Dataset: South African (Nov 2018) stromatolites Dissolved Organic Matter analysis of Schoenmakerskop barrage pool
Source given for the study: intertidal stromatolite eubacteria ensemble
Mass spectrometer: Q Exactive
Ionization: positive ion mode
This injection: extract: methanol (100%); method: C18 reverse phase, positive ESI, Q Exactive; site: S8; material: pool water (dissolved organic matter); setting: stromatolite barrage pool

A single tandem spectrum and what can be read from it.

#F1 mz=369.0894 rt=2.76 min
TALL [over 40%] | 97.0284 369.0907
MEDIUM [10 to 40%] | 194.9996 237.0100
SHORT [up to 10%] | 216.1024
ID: Fragments with one fitting formula: 97.0284 C5H5O2+. Formula candidates: C10H17N4O11+ (62% of fragment height).
